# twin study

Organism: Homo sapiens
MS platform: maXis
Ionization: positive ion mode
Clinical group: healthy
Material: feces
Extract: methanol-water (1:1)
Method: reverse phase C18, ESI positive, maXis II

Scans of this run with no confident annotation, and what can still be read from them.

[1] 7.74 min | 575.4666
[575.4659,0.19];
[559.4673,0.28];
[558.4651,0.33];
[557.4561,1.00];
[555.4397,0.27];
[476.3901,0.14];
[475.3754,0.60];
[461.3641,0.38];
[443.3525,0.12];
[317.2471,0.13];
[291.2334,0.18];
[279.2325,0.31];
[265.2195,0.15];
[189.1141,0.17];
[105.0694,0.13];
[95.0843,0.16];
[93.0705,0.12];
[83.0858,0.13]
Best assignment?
Tentative composition C36H63O5+. (p = 0.89).
Fragment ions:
- 83.0858: C6H11+
- 93.0705: C7H9+
- 95.0843: C7H11+
- 105.0694: C8H9+
- 279.2325: C18H31O2+
- 317.2471: C21H33O2+
- 443.3525: C29H47O3+
- 475.3754: C30H51O4+
- 557.4561: C36H61O4+ loss of H2O
- 558.4651: C36H62O4+•
- 575.4659: precursor

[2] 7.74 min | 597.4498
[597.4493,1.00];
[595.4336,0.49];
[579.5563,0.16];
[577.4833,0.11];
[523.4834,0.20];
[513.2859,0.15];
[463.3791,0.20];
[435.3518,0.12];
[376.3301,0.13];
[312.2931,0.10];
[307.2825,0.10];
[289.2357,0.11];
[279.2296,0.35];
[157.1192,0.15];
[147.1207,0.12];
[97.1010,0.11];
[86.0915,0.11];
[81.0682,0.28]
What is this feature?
Tentative composition C38H61O5+. This scan alone may not settle the call.

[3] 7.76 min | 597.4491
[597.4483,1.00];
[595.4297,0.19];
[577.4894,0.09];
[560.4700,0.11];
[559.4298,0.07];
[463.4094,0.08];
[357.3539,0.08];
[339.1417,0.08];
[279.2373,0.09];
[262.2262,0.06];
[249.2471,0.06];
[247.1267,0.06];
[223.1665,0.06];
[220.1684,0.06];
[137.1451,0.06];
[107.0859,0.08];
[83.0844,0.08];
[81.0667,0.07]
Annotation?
Tentative composition C38H61O5+. This scan alone may not settle the call.

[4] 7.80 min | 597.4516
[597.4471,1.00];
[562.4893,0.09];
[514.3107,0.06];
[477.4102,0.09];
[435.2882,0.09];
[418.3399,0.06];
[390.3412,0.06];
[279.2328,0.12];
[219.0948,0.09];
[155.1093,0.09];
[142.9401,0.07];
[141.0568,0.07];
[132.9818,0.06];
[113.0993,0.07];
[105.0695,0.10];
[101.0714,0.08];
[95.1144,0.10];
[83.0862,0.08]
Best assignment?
Tentative composition C38H61O5+. This scan alone may not settle the call.

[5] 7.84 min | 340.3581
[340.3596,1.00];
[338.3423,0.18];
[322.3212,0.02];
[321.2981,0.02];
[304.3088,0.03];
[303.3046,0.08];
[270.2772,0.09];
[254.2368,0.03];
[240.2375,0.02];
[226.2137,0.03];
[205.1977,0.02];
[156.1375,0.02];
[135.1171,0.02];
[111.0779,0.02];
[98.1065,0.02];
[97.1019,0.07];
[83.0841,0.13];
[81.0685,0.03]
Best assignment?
Low-mass fragments fit 135.1171 C10H15+. Formula: undetermined. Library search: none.

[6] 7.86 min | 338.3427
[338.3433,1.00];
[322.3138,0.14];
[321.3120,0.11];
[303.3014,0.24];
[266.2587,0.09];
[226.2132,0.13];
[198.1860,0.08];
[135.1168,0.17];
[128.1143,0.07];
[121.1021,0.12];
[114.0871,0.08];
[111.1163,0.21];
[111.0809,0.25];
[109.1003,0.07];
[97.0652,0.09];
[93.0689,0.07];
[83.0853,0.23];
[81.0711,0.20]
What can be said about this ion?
Low-mass fragments fit 135.1168 C10H15+, 111.1163 C8H15+, 111.0809 C7H11O+, 109.1003 C8H13+, 97.0652 C6H9O+, 93.0689 C7H9+, 83.0853 C6H11+. Formula: undetermined. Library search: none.

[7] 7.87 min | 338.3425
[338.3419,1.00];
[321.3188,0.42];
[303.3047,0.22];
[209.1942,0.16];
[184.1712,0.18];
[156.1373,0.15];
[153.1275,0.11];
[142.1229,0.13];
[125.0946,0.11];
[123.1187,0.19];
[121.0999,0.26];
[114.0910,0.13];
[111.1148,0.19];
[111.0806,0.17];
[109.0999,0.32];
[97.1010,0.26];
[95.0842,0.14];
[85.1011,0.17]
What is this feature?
Tentative composition C22H44NO+. (p = 0.87).
Fragment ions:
- 85.1011: C6H13+
- 95.0842: C7H11+
- 97.1010: C7H13+
- 109.0999: C8H13+
- 111.0806: C7H11O+
- 114.0910: C6H12NO+
- 121.0999: C9H13+
- 125.0946: C8H13O+
- 142.1229: C8H16NO+
- 153.1275: C10H17O+
- 156.1373: C9H18NO+
- 303.3047: C22H39+ loss of H2O + NH3
- 338.3419: precursor

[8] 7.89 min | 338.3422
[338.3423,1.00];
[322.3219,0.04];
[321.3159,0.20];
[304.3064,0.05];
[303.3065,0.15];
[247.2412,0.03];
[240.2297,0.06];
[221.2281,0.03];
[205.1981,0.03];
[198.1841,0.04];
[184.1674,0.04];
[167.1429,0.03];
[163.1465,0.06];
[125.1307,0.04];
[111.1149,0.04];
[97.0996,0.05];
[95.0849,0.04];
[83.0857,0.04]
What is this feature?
Ion formula C22H44NO+; adduct and structure open. This scan alone may not settle the call.

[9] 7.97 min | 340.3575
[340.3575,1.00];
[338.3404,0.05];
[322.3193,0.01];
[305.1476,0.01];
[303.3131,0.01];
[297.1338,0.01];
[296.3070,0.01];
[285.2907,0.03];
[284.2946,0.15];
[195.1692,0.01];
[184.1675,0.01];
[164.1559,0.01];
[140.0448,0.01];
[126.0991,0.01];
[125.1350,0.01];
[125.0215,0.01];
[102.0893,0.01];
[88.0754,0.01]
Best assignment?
Ion C22H46NO+, likely [M+H]+ of C22H45NO; structure open. This scan alone may not settle the call. (p = 0.86).
Candidates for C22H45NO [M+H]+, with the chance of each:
- N-butyloctadecanamide, CCCCCCCCCCCCCCCCCC(=O)NCCCC (35%)
- not listed (65%)
Fragment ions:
- 88.0754: C4H10NO+
- 284.2946: C18H38NO+ loss of C4H8
- 340.3575: precursor

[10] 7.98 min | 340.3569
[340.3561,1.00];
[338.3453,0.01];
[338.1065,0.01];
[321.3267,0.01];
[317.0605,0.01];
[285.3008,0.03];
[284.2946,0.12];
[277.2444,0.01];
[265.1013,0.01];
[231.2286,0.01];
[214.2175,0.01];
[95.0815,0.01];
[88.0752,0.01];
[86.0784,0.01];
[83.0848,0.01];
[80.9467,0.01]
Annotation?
Ion C22H46NO+, likely [M+H]+ of C22H45NO; structure open. This scan alone may not settle the call. (p = 0.86).
Candidates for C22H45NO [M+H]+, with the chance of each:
- N-butyloctadecanamide, CCCCCCCCCCCCCCCCCC(=O)NCCCC (35%)
- not listed (65%)
Fragment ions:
- 83.0848: C6H11+
- 88.0752: C4H10NO+
- 284.2946: C18H38NO+ loss of C4H8
- 340.3561: precursor

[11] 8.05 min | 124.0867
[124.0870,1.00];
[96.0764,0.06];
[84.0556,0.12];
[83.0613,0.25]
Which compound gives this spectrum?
Ion formula C6H10N3+; adduct and structure open. This scan alone may not settle the call.

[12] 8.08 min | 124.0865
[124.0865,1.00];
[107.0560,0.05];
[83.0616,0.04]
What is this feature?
Tentative composition C6H10N3+. This scan alone may not settle the call.

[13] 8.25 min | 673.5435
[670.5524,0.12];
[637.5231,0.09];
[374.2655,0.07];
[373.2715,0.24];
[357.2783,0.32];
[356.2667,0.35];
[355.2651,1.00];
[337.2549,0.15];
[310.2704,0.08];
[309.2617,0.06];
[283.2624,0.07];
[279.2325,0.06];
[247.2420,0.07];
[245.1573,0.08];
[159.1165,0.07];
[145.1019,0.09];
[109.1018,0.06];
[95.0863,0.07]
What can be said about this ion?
Tentative composition C42H73O6+. This scan alone may not settle the call.

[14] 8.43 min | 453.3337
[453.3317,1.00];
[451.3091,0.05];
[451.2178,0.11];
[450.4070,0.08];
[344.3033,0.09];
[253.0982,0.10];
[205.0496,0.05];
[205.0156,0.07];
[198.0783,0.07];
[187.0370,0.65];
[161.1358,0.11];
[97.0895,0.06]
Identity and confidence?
Tentative composition C30H45O3+. This scan alone may not settle the call.

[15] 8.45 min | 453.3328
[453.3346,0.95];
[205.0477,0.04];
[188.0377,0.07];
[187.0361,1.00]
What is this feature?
Tentative composition C28H46NaO3+. (p = 0.58).
Candidates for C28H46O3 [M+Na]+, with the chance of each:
- Cc1c(O)cc2c(c1C=O)OC(C)(CCCC(C)CCCC(C)CCCC(C)C)CC2 (11%)
- Cc1cc(O)c(C=O)c2c1OC(C)(CCCC(C)CCCC(C)CCCC(C)C)CC2 (10%)
- CC(=O)c1c(O)ccc2c1OC(C)(CCCC(C)CCCC(C)CCCC(C)C)CC2 (6%)
- CC(=O)c1cc2c(cc1O)OC(C)(CCCC(C)CCCC(C)CCCC(C)C)CC2 (4%)
- not listed (69%)
Fragment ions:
- 187.0361: C9H8NaO3+
- 453.3346: precursor

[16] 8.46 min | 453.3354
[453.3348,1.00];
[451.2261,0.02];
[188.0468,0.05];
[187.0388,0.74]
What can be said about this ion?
Tentative composition C30H45O3+. This scan alone may not settle the call. (p = 0.67).
Fragment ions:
- 187.0388: C11H7O3+
- 453.3348: precursor

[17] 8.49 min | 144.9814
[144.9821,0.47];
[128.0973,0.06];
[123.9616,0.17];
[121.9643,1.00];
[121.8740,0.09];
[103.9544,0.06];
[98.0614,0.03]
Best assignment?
Likely inorganic or metal-containing ion. (p = 0.80)

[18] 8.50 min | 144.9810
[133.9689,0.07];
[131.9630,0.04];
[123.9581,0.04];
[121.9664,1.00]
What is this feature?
Likely inorganic or metal-containing ion. (p = 0.80)

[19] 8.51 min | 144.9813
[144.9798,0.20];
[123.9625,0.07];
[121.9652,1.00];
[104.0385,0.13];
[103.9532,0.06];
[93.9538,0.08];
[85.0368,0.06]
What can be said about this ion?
Likely inorganic or metal-containing ion. (p = 0.80)

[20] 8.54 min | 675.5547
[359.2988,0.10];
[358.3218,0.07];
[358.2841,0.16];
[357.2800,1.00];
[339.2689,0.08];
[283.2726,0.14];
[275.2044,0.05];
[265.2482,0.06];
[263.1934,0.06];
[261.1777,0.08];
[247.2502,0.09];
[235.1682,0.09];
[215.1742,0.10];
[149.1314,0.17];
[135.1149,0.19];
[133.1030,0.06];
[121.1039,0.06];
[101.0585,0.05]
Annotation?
Tentative composition C42H75O6+. This scan alone may not settle the call.

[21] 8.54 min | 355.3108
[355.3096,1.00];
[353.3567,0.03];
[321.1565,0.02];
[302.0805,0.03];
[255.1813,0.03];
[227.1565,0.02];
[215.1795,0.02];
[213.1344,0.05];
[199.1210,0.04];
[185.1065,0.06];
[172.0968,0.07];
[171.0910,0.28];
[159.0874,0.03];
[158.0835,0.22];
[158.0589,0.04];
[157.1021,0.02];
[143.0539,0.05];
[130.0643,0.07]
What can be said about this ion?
Tentative composition C24H39N2+. (p = 0.75).
Candidates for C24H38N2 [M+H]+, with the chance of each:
- 2-heptadec-1-enyl-1H-benzimidazole, CCCCCCCCCCCCCCCC=Cc1nc2ccccc2[nH]1 (13%)
- 2-(2-methylbutan-2-yl)-6-(5-methyldecan-5-yl)quinoxaline, CCCCCC(C)(CCCC)c1ccc2nc(C(C)(C)CC)cnc2c1 (4%)
- not listed (83%)
Fragment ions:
- 130.0643: C9H8N+
- 158.0835: C10H10N2+•
- 171.0910: C11H11N2+
- 185.1065: C12H13N2+
- 199.1210: C13H15N2+
- 215.1795: C16H23+
- 355.3096: precursor

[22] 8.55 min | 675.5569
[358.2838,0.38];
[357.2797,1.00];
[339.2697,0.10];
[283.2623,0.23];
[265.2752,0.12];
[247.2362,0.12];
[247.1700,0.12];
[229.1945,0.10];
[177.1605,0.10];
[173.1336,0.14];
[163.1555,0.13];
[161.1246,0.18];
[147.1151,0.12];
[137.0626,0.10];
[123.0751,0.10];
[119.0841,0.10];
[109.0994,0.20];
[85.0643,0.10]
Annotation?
Tentative composition C42H75O6+. (p = 0.80).
Fragment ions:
- 85.0643: C5H9O+
- 119.0841: C9H11+
- 229.1945: C17H25+
- 247.1700: C16H23O2+
- 283.2623: C18H35O2+
- 357.2797: C24H37O2+

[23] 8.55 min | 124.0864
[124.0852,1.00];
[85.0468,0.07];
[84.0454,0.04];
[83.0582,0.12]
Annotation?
Tentative composition C6H10N3+. This scan alone may not settle the call.

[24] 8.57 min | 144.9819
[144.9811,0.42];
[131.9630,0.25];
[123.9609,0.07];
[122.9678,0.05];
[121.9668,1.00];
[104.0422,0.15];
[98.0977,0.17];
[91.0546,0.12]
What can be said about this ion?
Likely inorganic or metal-containing ion. (p = 0.80)

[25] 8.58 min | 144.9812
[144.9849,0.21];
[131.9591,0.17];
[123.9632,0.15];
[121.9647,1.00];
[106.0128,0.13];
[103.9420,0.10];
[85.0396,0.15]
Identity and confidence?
Likely inorganic or metal-containing ion. (p = 0.80)
